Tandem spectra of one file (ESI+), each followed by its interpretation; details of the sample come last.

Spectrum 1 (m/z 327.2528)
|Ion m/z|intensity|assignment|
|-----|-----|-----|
|81.0701|812|C6H9+|
|93.0700|241|C7H9+|
|95.0856|999|C7H11+|
|109.1013|570|C8H13+|
|121.1013|450|C9H13+|
|123.1169|325|C9H15+|
|133.1013|344|C10H13+|
|135.1169|471|C10H15+|
|147.1169|274|C11H15+|
|161.1327|315|C12H17+|
|217.1955|931|C16H25+|
|235.2059|619|C16H27O+ (C3H8O3 lost)|
|309.2422|337|C19H33O3+ (H2O lost)|
|327.2507|366|C19H35O4+ (precursor)|
Call: A weak lead: MG 16:2, C19H34O4, [M+H]+. Estimated probability 0.68. tR 9.4 min.

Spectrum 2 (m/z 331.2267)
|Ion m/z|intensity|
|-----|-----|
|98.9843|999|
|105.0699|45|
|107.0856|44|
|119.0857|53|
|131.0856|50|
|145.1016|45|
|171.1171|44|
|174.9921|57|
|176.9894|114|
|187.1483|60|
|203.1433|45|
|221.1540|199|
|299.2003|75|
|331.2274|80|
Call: Ion formula C21H31O3+; adduct and structure open. Much of the strong signal is not assigned to this ion. tR 9.4 min.

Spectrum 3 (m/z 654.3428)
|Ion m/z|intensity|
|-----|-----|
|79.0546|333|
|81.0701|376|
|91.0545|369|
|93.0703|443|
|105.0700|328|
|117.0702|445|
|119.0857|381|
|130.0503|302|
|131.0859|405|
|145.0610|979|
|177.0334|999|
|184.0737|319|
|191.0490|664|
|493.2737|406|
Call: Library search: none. No confident formula. By mass alone: 145.0610 C5H9N2O3+, 131.0859 C10H11+, 130.0503 C5H8NO3+, 119.0857 C9H11+, 117.0702 C9H9+, 105.0700 C8H9+, 93.0703 C7H9+, 91.0545 C7H7+, 81.0701 C6H9+, 79.0546 C6H7+. tR 9.3 min.

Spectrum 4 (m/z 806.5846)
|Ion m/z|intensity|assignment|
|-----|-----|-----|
|87.0443|108|C4H7O2+|
|89.0599|381|C4H9O2+|
|99.0805|98|C6H11O+|
|101.0599|300|C5H9O2+|
|103.0755|999|C5H11O2+|
|115.0757|230|C6H11O2+|
|117.0912|417|C6H13O2+|
|133.0861|83|C6H13O3+|
|147.1019|245|C7H15O3+|
|161.1176|389|C8H17O3+|
|175.1335|135|C9H19O3+|
|184.0735|120|C9H12O4+•|
|219.1600|93|C11H23O4+|
|447.3456|109||
Call: Best ion formula, uncertain: C39H84NO15+. Estimated probability 0.65. tR 9.4 min.

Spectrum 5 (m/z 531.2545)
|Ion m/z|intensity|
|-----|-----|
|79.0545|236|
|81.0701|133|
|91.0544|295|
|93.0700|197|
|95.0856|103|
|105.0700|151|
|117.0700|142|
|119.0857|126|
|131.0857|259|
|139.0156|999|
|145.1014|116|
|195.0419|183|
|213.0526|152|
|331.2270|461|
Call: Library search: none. Formula candidates: C26H44O7PS+, score 0.09. By mass alone: 145.1014 C11H13+, 131.0857 C10H11+, 119.0857 C9H11+, 117.0700 C9H9+, 105.0700 C8H9+, 95.0856 C7H11+, 93.0700 C7H9+, 91.0544 C7H7+, 81.0701 C6H9+, 79.0545 C6H7+. tR 9.3 min.

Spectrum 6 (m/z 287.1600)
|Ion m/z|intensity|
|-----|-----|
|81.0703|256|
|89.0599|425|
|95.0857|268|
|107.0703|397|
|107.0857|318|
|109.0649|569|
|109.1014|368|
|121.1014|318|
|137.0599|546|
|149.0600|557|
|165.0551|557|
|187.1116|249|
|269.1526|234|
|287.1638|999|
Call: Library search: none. No confident formula. By mass alone: 121.1014 C9H13+, 109.1014 C8H13+, 109.0649 C7H9O+, 107.0857 C8H11+, 107.0703 C4H11O3+, 95.0857 C7H11+, 89.0599 C4H9O2+, 81.0703 C6H9+. tR 9.4 min.

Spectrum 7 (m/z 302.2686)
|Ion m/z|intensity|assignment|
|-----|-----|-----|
|86.0602|27|C4H8NO+|
|88.0759|12||
|102.0551|210|C4H8NO2+|
|116.0708|564|C5H10NO2+|
|224.2377|21||
|284.2582|33|C17H34NO2+ (H2O lost)|
|302.2688|999|C17H36NO3+ (precursor)|
Call: Likely CCCCCCCCCCCCCNC(C(=O)O)C(C)O or a close isomer (C17H35NO3, [M+H]+). Estimated probability 0.73. tR 9.5 min.
Structure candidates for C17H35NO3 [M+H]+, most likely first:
CCCCCCCCCCCCCNC(C(=O)O)C(C)O: 0.73
none of these: 0.27

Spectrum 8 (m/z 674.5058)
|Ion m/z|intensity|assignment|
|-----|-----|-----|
|87.0444|65|C4H7O2+|
|89.0599|520|C4H9O2+|
|99.0805|59|C6H11O+|
|115.0755|142|C6H11O2+|
|117.0911|999|C6H13O2+|
|131.0704|357|C6H11O3+|
|133.0861|382|C6H13O3+|
|145.0862|107|C7H13O3+|
|175.1331|372|C9H19O3+|
|177.1125|126|C8H17O4+|
|184.0736|63||
|233.1750|124|C12H25O4+|
|447.3483|107||
|459.2812|111|C20H43O11+|
Call: Likely PPG (11), CC(O)COC(C)COC(C)COC(C)COC(C)COC(C)COC(C)COC(C)COC(C)COC(C)COC(C)CO or a close isomer (C33H68O12, [M+NH4]+). Class: Organooxygen compounds. Estimated probability 0.72. tR 9.6 min.
Structure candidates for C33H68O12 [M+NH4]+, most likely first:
PPG (11), CC(O)COC(C)COC(C)COC(C)COC(C)COC(C)COC(C)COC(C)COC(C)COC(C)COC(C)CO: 0.48
none of these: 0.52

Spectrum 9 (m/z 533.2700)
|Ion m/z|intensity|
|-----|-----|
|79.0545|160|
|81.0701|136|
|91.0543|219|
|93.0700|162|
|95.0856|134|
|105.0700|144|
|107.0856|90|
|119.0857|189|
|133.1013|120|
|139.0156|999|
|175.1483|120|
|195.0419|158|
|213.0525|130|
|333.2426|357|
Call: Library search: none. Formula candidates: C26H46O7PS+, score 0.09. By mass alone: 133.1013 C10H13+, 119.0857 C9H11+, 107.0856 C8H11+, 105.0700 C8H9+, 95.0856 C7H11+, 93.0700 C7H9+, 91.0543 C7H7+, 81.0701 C6H9+, 79.0545 C6H7+. tR 9.5 min.

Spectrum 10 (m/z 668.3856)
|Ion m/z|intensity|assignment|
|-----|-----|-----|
|81.0701|260|C6H9+|
|85.0286|186|C4H5O2+|
|91.0391|175|C3H7O3+|
|95.0856|343|C7H11+|
|109.1013|208|C8H13+|
|121.1013|210|C9H13+|
|123.1169|157|C9H15+|
|135.1170|207|C10H15+|
|137.1327|163|C10H17+|
|159.0768|156||
|191.0487|347||
|217.1955|966|C16H25+|
|235.2059|999|C16H27O+|
|309.2421|420|C19H33O3+|
Call: Best ion formula, uncertain: C31H58NO14+. tR 9.5 min.

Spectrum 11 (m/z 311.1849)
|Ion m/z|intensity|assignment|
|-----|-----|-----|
|79.0545|255|C6H7+|
|81.0702|270|C6H9+|
|91.0544|999|C7H7+|
|93.0701|312|C7H9+|
|95.0857|253|C7H11+|
|107.0857|294|C8H11+|
|109.1014|247|C8H13+|
|121.1014|639|C9H13+|
|135.1170|494|C10H15+|
|145.1014|223|C11H13+|
|201.1641|695|C15H21+|
|209.1175|466|C12H17O3+|
|219.1748|542|C15H23O+ (C2H4O4 lost)|
|237.1124|423|C13H17O4+ (C4H10O lost)|
Call: Best ion formula, uncertain: C17H27O5+. This scan alone may not settle the call. Estimated probability 0.85. tR 9.3 min.

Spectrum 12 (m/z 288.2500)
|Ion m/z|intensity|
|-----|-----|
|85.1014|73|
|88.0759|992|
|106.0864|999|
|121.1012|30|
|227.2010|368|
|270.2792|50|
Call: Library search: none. No confident formula. By mass alone: 88.0759 C4H10NO+, 85.1014 C6H13+. tR 9.2 min.

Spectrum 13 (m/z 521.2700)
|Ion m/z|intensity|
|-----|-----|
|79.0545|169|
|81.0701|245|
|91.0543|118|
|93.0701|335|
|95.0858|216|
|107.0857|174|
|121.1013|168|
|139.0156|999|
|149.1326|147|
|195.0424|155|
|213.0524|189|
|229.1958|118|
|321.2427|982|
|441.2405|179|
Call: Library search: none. No confident formula. By mass alone: 149.1326 C11H17+, 121.1013 C9H13+, 107.0857 C8H11+, 95.0858 C7H11+, 93.0701 C7H9+, 91.0543 C7H7+, 81.0701 C6H9+, 79.0545 C6H7+. tR 9.6 min.

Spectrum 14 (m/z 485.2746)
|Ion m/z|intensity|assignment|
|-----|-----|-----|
|81.0701|361|C6H9+|
|91.0543|665|C7H7+|
|93.0700|378|C7H9+|
|105.0700|519|C8H9+|
|119.0857|500|C9H11+|
|121.1013|539|C9H13+|
|131.0857|559|C10H11+|
|133.1013|999|C10H13+|
|135.1169|332|C10H15+|
|145.1014|441|C11H13+|
|147.1170|806|C11H15+|
|171.1170|495|C13H15+|
|213.1641|801|C16H21+|
|231.1747|448|C16H23O+|
Call: A weak lead: MGMG 16:4, C25H40O9, [M+H]+. Estimated probability 0.60. tR 9.3 min.

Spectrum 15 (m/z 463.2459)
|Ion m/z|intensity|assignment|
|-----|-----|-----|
|81.0701|308|C6H9+|
|93.0701|145|C7H9+|
|95.0857|360|C7H11+|
|98.9844|241|H4O4P+|
|103.0755|148|C5H11O2+|
|109.1013|204|C8H13+|
|121.1014|155|C9H13+|
|133.1016|118|C10H13+|
|135.1170|121|C10H15+|
|155.0107|645|C3H8O5P+|
|217.1958|153|C16H25+|
|235.2057|125|C16H27O+|
|309.2425|999|C19H33O3+|
|445.2358|134|C22H38O7P+ (H2O lost)|
Call: Best ion formula, uncertain: C22H40O8P+. Estimated probability 0.56. tR 9.6 min.

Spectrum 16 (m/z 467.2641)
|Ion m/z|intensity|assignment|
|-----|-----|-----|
|79.0544|443|C6H7+|
|81.0700|309|C6H9+|
|85.0285|638|C4H5O2+|
|91.0391|427|C3H7O3+|
|91.0542|999|C7H7+|
|93.0699|448|C7H9+|
|97.0284|594|C5H5O2+|
|105.0699|609|C8H9+|
|119.0856|265|C9H11+|
|121.1012|276|C9H13+|
|127.0390|283|C6H7O3+|
|131.0856|305|C10H11+|
|133.1012|506|C10H13+|
|305.2105|354|C19H29O3+|
Call: Likely the lipid MGMG 16:4 (C25H40O9, [M+H-H2O]+). Estimated probability 0.78. tR 9.3 min.

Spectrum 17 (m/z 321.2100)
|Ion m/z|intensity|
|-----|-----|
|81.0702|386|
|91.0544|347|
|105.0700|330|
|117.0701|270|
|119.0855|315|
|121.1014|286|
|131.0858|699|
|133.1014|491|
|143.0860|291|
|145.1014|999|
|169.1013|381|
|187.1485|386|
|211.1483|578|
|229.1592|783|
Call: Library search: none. No confident formula. By mass alone: 145.1014 C11H13+, 143.0860 C11H11+, 133.1014 C10H13+, 131.0858 C10H11+, 121.1014 C9H13+, 119.0855 C9H11+, 117.0701 C9H9+, 105.0700 C8H9+, 91.0544 C7H7+, 81.0702 C6H9+. tR 9.4 min.

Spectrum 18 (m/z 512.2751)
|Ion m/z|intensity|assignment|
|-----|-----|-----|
|81.0700|43|C6H9+|
|86.0966|148|C5H12N+|
|89.0600|49||
|93.0702|43|C7H9+|
|95.0857|22||
|104.1072|999|C5H14NO+|
|107.0858|36||
|121.1014|21||
|133.0862|35||
|146.9821|143|C2H5NaO4P+|
|184.0735|40||
|340.2939|99||
|453.2017|652|C21H35NaO7P+ (C3H9N lost)|
|512.2712|230|C24H44NNaO7P+ (precursor)|
Call: A weak lead: LPC 16:3, C24H44NO7P, [M+Na]+. Estimated probability 0.51. tR 9.2 min.

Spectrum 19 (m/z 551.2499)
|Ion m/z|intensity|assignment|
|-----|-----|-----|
|115.0367|55|C3H8NaO3+|
|139.0154|22||
|149.0211|57||
|184.0734|21||
|230.9935|85||
|249.0044|62|C6H10NaO7S+|
|325.2353|999|C17H34NaO4+|
|341.0514|105|C9H18NaO10S+|
|551.2426|112||
Call: Likely the lipid SQMG 14:0 (C23H44O11S, [M+Na]+). Estimated probability 0.79. tR 9.6 min.

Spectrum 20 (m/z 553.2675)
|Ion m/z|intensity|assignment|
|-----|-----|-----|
|81.0702|503|C6H9+|
|95.0857|584|C7H11+|
|109.1014|330|C8H13+|
|121.1014|366|C9H13+|
|123.1170|252|C9H15+|
|133.1014|205|C10H13+|
|135.1170|366|C10H15+|
|137.1327|231|C10H17+|
|155.0106|540||
|161.1328|213|C12H17+|
|217.1956|999|C16H25+|
|235.2060|962|C16H27O+|
|309.2423|429|C19H33O3+|
|311.2580|366|C19H35O3+|
Call: Best ion formula, uncertain: C25H45O11S+. This ion alone may not settle the call. Estimated probability 0.81. tR 9.5 min.

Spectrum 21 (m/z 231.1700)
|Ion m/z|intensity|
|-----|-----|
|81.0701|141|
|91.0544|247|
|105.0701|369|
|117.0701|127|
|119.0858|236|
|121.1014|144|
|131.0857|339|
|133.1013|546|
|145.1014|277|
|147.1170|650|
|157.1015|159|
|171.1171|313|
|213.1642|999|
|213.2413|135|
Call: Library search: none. No confident formula. By mass alone: 81.0701 C6H9+. tR 9.4 min.

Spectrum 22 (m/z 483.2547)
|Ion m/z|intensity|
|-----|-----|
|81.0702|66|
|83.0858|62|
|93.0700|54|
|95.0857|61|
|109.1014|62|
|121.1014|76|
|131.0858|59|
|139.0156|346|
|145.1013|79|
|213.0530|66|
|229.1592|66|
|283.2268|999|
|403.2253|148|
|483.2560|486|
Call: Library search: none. No confident formula. By mass alone: 145.1013 C11H13+, 131.0858 C10H11+, 121.1014 C9H13+, 109.1014 C8H13+, 95.0857 C7H11+, 93.0700 C7H9+, 83.0858 C6H11+, 81.0702 C6H9+. tR 9.2 min.

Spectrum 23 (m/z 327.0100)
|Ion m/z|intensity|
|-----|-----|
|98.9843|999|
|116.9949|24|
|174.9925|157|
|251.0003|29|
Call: Best ion formula, uncertain: C9H19Cl3O4P+. Estimated probability 0.80. tR 9.4 min.
Structure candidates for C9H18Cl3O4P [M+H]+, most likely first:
Tris(2-chloropropyl) phosphate, CC(Cl)COP(=O)(OCC(C)Cl)OCC(C)Cl: 0.38
Tris(1-chloro-2-propyl)phosphate, CC(CCl)OP(=O)(OC(C)CCl)OC(C)CCl: 0.17
bis(1-chloropropan-2-yl) 2-chloropropyl phosphate, CC(Cl)COP(=O)(OC(C)CCl)OC(C)CCl: 0.06
1-chloropropan-2-yl bis(2-chloropropyl) phosphate, CC(Cl)COP(=O)(OCC(C)Cl)OC(C)CCl: 0.04
Tris(3-chloropropyl) phosphate, O=P(OCCCCl)(OCCCCl)OCCCCl: 0.04
none of these: 0.31

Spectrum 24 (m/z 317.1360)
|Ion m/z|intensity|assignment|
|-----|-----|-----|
|81.0702|179|C6H9+|
|93.0701|174|C7H9+|
|95.0493|240|C6H7O+|
|95.0857|171|C7H11+|
|107.0857|436|C8H11+|
|109.0650|164|C7H9O+|
|109.1014|999|C8H13+|
|119.0858|679|C9H11+|
|137.0963|944|C9H13O+|
|151.0757|639|C9H11O2+|
|189.1276|281|C13H17O+|
|207.1384|335|C13H19O2+|
|268.1627|359||
|317.1357|181|C16H22NaO5+ (precursor)|
Call: Best ion formula, uncertain: C16H22NaO5+. Estimated probability 0.53. tR 9.2 min.

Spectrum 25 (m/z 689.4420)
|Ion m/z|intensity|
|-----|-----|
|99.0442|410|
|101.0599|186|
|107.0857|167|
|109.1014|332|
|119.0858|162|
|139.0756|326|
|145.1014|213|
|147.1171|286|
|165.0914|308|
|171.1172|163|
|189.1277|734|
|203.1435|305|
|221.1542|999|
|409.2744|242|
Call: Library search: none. Formula candidates: C43H61O7+, score 0.74. The first would be C43H60O7 as [M+H]+. If C43H61O7+: assigned ions: 409.2744 C27H37O3+, 221.1542 C14H21O2+, 203.1435 C14H19O+, 189.1277 C13H17O+, 171.1172 C13H15+, 165.0914 C10H13O2+, 147.1171 C11H15+, 145.1014 C11H13+, 139.0756 C8H11O2+, 119.0858 C9H11+, 109.1014 C8H13+, 107.0857 C8H11+, 101.0599 C5H9O2+, 99.0442 C5H7O2+. tR 9.6 min.

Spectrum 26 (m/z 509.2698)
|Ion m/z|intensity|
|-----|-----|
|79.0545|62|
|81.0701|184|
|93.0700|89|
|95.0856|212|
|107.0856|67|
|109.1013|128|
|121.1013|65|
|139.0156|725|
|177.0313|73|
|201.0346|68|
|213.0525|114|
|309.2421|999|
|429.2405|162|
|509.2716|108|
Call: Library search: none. No confident formula. By mass alone: 121.1013 C9H13+, 109.1013 C8H13+, 107.0856 C8H11+, 95.0856 C7H11+, 93.0700 C7H9+, 81.0701 C6H9+, 79.0545 C6H7+. tR 9.5 min.

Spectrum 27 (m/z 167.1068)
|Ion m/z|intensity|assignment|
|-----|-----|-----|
|79.0545|95|C6H7+ (C4H8O2 lost)|
|81.0702|101|C6H9+ (C4H6O2 lost)|
|84.9599|999||
|93.0700|539|C7H9+ (C3H6O2 lost)|
|95.0855|75|C7H11+ (C3H4O2 lost)|
|102.9704|293||
|105.0699|75|C8H9+ (C2H6O2 lost)|
|107.0857|140|C8H11+ (C2H4O2 lost)|
|111.1171|66|C8H15+ (C2O2 lost)|
|120.9810|232||
|121.1013|909|C9H13+ (CH2O2 lost)|
|143.9970|86||
|149.0964|174|C10H13O+ (H2O lost)|
|167.1069|558|C10H15O2+ (precursor)|
Call: Ion formula C10H15O2+; adduct and structure open. Estimated probability 0.97. tR 9.3 min.
Structure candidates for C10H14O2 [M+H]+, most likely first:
Camphorquinone, CC12CCC(C(=O)C1=O)C2(C)C: 0.38
none of these: 0.62

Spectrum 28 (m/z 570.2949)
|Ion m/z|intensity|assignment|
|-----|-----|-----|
|81.0701|299|C6H9+|
|95.0857|399|C7H11+|
|109.1013|175|C8H13+|
|121.1013|190|C9H13+|
|123.1169|119|C9H15+|
|133.1014|181|C10H13+|
|135.1170|189|C10H15+|
|137.1327|158|C10H17+|
|147.1170|119|C11H15+|
|151.1484|179|C11H19+|
|161.1328|181|C12H17+|
|217.1955|943|C16H25+|
|235.2060|999|C16H27O+|
|309.2421|202|C19H33O3+|
Call: C25H48NO11S+; most likely C25H44O11S as [M+NH4]+. No structure assigned. Estimated probability 0.87. tR 9.6 min.

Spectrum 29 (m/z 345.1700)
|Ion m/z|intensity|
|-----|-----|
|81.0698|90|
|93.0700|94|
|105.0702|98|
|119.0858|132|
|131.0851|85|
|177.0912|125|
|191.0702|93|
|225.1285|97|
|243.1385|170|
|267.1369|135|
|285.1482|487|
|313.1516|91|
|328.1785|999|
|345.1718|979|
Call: Ion formula C20H25O5+; adduct and structure open. tR 9.5 min.

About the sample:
Organism: Pseudo-nitzschia hasleana
Acquired on: Q-Exactive
Preparation in this study: Solid phase extraction (PPL) of water, eluted with methanol; reverse phase C18 LC-MS, Q Exactive, positive electrospray.
Material: culture dissolved organic matter
Extract: unfiltered
Project: Pseudonitzschia Metabolomes
